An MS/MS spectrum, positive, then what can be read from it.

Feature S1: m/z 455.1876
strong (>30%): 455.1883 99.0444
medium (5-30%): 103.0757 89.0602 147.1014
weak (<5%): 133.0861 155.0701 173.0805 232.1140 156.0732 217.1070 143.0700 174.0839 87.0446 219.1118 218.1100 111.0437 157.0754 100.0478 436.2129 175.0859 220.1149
Tentatively Lactone G (AA-DEG), O=C1CCCCC(=O)OCCOCCO1 (C10H16O5, [2M+Na]+). This ion alone may not settle the call. (p = 0.58). Eluted at 3.3 min.
Peak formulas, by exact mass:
m/z 89.0602 C4H9O2+
m/z 99.0444 C5H7O2+
m/z 103.0757 C5H11O2+
m/z 147.1014 C7H15O3+
m/z 173.0805 C8H13O4+
m/z 455.1883 C20H32NaO10+ (precursor)

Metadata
Sample origin: Homo sapiens
MS platform: Q Exactive
Preparation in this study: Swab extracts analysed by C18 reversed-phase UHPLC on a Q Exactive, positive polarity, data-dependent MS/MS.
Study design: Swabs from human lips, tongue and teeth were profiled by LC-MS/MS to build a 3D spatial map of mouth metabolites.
Material: mouth swab
Method: C18 RP-UHPLC, Q Exactive, positive mode
Dataset: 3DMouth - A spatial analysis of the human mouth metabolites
Tags: Human, Swab, Mouth, Teeth
MassIVE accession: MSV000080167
